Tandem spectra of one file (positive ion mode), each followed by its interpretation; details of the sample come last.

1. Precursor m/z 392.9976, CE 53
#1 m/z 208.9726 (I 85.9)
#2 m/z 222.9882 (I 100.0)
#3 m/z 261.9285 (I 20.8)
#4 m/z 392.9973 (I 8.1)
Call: Reads as inorganic or metal-containing ion. This scan alone may not settle the call. Estimated probability 0.78.

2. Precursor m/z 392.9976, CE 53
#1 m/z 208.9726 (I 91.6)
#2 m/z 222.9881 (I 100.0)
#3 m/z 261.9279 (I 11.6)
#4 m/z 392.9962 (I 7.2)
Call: Reads as inorganic or metal-containing ion. This scan alone may not settle the call. Estimated probability 0.78.

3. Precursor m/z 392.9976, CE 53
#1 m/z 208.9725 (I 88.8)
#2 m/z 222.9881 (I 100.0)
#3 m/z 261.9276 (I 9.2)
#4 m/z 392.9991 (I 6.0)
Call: Reads as inorganic or metal-containing ion. Estimated probability 0.80.

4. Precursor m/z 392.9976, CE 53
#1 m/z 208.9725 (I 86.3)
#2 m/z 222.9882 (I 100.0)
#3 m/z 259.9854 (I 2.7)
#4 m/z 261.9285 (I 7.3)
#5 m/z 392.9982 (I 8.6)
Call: Reads as inorganic or metal-containing ion. This scan alone may not settle the call. Estimated probability 0.78.

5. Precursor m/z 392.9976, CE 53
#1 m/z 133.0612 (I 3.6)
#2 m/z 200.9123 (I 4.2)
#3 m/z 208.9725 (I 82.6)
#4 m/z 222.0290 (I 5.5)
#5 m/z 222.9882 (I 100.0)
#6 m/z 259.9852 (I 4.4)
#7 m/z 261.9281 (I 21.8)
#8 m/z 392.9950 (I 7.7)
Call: Reads as inorganic or metal-containing ion. Estimated probability 0.80.

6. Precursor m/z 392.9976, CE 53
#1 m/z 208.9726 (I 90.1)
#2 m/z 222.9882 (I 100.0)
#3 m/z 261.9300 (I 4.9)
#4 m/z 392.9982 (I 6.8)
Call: Reads as inorganic or metal-containing ion. This scan alone may not settle the call. Estimated probability 0.78.

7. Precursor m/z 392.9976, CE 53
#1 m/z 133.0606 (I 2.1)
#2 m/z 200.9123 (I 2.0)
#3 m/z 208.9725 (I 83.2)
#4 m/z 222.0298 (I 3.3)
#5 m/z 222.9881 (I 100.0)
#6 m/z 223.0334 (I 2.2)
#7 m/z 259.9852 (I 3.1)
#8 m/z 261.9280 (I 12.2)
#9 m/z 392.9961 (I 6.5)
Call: Reads as inorganic or metal-containing ion. Estimated probability 0.80.

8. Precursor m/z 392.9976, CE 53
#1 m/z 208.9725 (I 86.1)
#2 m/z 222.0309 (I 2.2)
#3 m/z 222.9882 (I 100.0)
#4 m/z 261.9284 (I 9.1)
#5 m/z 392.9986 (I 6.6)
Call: Reads as inorganic or metal-containing ion. This scan alone may not settle the call. Estimated probability 0.78.

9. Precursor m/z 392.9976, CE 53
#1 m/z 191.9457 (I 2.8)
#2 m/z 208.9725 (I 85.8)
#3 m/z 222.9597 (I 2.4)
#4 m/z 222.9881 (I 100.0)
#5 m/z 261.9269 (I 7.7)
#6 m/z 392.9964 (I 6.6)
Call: Reads as inorganic or metal-containing ion. Estimated probability 0.80.

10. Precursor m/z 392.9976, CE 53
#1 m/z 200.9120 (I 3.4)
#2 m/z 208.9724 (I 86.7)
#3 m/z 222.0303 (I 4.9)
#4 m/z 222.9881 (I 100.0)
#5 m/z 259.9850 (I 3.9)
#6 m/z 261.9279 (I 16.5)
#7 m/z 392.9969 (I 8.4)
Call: Reads as inorganic or metal-containing ion. Estimated probability 0.80.

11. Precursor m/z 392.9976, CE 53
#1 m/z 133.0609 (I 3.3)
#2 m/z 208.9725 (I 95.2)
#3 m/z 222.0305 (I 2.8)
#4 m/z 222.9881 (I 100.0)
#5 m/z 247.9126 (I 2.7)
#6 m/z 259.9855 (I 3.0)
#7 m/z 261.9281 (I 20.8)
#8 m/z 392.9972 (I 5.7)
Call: Reads as inorganic or metal-containing ion. Estimated probability 0.80.

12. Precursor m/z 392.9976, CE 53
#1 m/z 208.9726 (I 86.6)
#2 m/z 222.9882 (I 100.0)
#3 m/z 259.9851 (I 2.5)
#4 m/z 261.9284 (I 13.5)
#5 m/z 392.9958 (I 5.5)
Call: Reads as inorganic or metal-containing ion. This scan alone may not settle the call. Estimated probability 0.78.

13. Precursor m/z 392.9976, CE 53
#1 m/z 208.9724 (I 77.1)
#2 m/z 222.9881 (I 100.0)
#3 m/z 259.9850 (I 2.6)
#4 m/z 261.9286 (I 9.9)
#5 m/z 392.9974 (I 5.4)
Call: Reads as inorganic or metal-containing ion. This scan alone may not settle the call. Estimated probability 0.78.

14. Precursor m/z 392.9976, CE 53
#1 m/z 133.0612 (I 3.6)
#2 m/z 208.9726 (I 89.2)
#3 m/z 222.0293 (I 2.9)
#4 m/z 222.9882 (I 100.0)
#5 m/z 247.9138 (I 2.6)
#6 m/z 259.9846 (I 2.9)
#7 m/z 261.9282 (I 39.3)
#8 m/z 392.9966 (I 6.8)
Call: Reads as inorganic or metal-containing ion. Estimated probability 0.80.

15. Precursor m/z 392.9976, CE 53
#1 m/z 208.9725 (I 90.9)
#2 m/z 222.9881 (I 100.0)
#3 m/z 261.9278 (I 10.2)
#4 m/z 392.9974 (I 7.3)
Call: Reads as inorganic or metal-containing ion. This scan alone may not settle the call. Estimated probability 0.78.

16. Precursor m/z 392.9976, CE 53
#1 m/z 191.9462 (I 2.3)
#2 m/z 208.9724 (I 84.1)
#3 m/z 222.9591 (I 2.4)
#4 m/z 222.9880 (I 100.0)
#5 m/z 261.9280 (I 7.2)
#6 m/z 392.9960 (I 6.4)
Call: Reads as inorganic or metal-containing ion. Estimated probability 0.80.

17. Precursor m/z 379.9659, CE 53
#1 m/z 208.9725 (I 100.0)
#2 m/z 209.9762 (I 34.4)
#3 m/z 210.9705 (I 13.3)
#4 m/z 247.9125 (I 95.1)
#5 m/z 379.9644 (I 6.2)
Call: Reads as inorganic or metal-containing ion. Estimated probability 0.80.

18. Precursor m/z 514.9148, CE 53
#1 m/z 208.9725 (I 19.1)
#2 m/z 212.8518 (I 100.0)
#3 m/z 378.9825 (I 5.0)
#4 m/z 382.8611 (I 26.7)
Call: Reads as inorganic or metal-containing ion. Estimated probability 0.80.

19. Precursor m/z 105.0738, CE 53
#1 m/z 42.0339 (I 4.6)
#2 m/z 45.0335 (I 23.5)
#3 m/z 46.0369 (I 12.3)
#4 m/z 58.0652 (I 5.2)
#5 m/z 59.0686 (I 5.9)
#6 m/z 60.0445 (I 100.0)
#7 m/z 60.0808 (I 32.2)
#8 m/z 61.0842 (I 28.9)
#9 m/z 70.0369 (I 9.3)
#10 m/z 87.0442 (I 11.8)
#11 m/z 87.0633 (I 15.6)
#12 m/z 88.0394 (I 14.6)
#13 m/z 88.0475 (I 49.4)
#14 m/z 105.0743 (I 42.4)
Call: Mass differences fit NH3 to 88.0475, H2O to 87.0633, CO2 to 61.0842.

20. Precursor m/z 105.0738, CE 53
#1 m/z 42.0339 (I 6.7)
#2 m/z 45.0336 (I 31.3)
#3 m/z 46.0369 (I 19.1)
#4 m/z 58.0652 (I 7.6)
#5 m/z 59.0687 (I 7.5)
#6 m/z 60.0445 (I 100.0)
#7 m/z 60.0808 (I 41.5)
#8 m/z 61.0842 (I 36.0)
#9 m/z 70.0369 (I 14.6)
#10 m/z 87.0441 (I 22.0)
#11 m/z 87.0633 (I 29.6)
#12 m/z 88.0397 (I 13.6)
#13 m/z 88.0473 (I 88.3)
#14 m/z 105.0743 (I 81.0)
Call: Mass differences fit NH3 to 88.0473, H2O to 87.0633, H2O + NH3 to 70.0369, CO2 to 61.0842.

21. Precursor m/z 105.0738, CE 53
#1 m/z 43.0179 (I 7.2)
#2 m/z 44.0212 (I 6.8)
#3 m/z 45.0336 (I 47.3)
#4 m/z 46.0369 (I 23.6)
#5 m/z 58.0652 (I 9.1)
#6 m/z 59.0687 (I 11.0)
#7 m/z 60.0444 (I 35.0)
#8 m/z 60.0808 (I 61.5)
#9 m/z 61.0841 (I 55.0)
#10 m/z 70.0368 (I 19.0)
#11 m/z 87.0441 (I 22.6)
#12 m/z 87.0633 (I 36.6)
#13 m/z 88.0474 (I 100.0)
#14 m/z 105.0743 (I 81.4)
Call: Mass differences fit NH3 to 88.0474, H2O to 87.0633, H2O + NH3 to 70.0368, CO2 to 61.0841.

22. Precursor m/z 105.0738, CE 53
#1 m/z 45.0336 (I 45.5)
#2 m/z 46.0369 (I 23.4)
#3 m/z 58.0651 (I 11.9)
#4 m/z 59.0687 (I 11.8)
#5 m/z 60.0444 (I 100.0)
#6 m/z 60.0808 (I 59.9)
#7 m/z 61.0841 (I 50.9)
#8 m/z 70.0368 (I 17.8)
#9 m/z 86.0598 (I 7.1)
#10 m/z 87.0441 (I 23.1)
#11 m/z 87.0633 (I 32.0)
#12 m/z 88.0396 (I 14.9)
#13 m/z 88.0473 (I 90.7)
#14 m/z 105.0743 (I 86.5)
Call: Mass differences fit NH3 to 88.0473, H2O to 87.0633, H2O + NH3 to 70.0368, CO2 to 61.0841.

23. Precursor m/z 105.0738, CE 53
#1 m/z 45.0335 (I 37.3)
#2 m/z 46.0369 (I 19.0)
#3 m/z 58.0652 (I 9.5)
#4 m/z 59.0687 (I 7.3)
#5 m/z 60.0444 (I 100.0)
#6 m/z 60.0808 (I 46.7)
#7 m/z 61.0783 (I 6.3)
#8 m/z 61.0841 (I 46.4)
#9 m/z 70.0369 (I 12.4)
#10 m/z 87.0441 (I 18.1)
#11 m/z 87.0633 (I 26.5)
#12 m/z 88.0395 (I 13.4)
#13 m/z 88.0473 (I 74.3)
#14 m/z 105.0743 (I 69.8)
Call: Mass differences fit NH3 to 88.0473, H2O to 87.0633, H2O + NH3 to 70.0369, CO2 to 61.0841.

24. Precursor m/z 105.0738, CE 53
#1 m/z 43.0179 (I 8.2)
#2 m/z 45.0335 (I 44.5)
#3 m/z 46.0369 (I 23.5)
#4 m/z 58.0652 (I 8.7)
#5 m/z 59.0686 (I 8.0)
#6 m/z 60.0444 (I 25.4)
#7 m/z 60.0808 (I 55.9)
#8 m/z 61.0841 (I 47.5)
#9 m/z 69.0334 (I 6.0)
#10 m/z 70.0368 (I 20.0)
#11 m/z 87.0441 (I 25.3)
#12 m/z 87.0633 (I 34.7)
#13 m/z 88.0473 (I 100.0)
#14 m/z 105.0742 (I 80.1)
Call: Mass differences fit NH3 to 88.0473, H2O to 87.0633, H2O + NH3 to 70.0368, CO2 to 61.0841.

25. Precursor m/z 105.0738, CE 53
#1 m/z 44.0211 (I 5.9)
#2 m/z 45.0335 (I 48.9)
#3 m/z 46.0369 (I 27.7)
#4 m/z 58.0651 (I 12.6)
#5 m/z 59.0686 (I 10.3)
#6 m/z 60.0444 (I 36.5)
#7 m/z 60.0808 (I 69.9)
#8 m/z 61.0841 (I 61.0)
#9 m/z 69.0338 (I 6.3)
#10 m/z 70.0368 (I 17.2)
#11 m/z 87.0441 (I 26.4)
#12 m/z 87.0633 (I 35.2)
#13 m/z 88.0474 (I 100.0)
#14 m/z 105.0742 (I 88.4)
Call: Mass differences fit NH3 to 88.0474, H2O to 87.0633, H2O + NH3 to 70.0368, CO2 to 61.0841.

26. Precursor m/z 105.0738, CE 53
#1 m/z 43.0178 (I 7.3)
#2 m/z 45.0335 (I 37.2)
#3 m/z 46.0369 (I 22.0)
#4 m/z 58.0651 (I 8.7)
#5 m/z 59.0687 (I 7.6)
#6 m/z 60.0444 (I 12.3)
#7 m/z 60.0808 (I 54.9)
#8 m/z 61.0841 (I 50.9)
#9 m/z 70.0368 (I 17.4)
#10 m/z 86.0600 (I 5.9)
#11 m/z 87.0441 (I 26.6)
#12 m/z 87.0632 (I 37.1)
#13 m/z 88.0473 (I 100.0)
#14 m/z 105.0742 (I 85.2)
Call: Mass differences fit NH3 to 88.0473, H2O to 87.0632, H2O + NH3 to 70.0368, CO2 to 61.0841.

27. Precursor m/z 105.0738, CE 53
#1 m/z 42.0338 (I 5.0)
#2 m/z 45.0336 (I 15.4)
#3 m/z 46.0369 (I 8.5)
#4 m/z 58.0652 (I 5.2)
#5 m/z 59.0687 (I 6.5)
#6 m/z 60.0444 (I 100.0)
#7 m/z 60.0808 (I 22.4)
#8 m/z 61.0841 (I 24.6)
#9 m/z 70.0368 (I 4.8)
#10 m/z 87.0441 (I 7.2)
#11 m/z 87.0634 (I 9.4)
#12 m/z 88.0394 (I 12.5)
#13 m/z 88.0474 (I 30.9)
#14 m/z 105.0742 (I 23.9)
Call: Mass differences fit NH3 to 88.0474, CO2 to 61.0841.

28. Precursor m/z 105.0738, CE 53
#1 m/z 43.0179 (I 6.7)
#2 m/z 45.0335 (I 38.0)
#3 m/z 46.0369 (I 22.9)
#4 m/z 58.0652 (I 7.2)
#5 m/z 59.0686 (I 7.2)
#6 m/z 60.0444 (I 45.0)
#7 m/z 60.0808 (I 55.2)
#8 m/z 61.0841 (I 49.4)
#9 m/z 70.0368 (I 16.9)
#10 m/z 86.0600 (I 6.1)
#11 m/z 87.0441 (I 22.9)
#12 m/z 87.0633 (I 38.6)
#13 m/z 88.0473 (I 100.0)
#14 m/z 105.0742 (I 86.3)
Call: Mass differences fit NH3 to 88.0473, H2O to 87.0633, H2O + NH3 to 70.0368, CO2 to 61.0841.

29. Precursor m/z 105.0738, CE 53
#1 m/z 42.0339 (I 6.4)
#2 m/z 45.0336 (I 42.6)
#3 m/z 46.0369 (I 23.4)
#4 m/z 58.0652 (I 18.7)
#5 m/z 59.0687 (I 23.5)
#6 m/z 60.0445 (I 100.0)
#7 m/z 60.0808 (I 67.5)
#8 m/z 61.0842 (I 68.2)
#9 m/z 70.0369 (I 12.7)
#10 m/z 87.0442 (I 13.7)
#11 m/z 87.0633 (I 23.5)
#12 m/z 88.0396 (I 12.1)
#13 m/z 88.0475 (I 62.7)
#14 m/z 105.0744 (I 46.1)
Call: Mass differences fit NH3 to 88.0475, H2O to 87.0633, CO2 to 61.0842, CH2O2 to 59.0687.
